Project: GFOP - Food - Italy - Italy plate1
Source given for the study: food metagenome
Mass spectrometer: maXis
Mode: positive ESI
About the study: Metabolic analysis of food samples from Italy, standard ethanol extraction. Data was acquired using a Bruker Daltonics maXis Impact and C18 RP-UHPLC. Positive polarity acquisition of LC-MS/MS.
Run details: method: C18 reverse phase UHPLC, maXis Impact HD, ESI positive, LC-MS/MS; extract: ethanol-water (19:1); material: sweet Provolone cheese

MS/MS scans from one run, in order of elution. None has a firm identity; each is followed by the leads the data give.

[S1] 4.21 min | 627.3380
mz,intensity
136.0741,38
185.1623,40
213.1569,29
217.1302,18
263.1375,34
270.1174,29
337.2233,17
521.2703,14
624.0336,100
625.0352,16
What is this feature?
Tentative composition C30H52NaO12+. A better scan would help confirm this. Much of the strong signal is not assigned to this ion.

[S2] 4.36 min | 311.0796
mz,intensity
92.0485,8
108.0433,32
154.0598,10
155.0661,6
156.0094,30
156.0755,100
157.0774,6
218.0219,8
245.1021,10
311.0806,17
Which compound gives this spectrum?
[M+H]+ of C12H14N4O4S, probably Sulfadimethoxine, COc1cc(NS(=O)(=O)c2ccc(N)cc2)nc(OC)n1.
Candidates for C12H14N4O4S [M+H]+, with the chance of each: Sulfadimethoxine, COc1cc(NS(=O)(=O)c2ccc(N)cc2)nc(OC)n1, p=79%; sulphamoprine, COc1cc(OC)nc(NS(=O)(=O)c2ccc(N)cc2)n1, p=9%; Sulfadoxine, COc1ncnc(NS(=O)(=O)c2ccc(N)cc2)c1OC, p=5%; something else, p=7%

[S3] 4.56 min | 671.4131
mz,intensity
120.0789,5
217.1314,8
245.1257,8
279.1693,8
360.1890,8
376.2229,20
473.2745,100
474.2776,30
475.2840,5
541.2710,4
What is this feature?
Fragment formulas: 473.2745 C25H37N4O5+, 245.1257 C14H17N2O2+. Tentatively CC(C)CC(NC(=O)C(Cc1ccccc1)NC(=O)C1CCCN1C(=O)C1CCCN1C(=O)C(NC(=O)C(N)C(C)C)C(C)C)C(=O)O or a related isomer (C35H54N6O7, [M+H]+). Likely class: Polypeptides.
Candidates for C35H54N6O7 [M+H]+, with the chance of each: CC(C)CC(NC(=O)C(Cc1ccccc1)NC(=O)C1CCCN1C(=O)C1CCCN1C(=O)C(NC(=O)C(N)C(C)C)C(C)C)C(=O)O, p=58%; CCC(C)C(NC(=O)C(Cc1ccccc1)NC(=O)C1CCCN1C(=O)C1CCCN1C(=O)C(NC(=O)C(N)C(C)C)C(C)C)C(=O)O (in silico), p=5%; something else, p=37%

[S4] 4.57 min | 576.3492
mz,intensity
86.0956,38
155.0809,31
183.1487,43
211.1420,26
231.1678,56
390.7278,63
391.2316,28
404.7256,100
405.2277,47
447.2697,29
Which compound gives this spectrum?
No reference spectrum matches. No formula scored well. Small ions: 86.0956 C5H12N+. Commonly read as 86.0956 (leucine or isoleucine immonium), though other structures fit.

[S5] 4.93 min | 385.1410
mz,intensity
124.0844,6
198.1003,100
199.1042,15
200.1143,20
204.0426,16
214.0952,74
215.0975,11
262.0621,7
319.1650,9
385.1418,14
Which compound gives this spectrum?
Ion C18H21N6O2S+, likely [M+H]+ of C18H20N6O2S; structure open.

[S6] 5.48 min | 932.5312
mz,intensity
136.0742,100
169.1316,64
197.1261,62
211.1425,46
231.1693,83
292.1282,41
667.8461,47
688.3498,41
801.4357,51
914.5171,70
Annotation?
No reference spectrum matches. No formula scored well. Losses from the precursor: H2O to 914.5171.

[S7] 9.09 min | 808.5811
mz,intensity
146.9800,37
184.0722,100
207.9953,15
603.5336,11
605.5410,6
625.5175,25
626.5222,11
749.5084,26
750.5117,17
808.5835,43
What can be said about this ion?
Tentative composition C44H82NNaO8P+. What was isolated is the M+2 isotope of that ion.

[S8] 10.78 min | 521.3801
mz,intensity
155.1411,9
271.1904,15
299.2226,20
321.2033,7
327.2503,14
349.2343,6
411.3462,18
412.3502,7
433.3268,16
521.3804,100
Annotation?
Composition C29H54NaO6+; not identified further. Likely class: Glycerolipids.
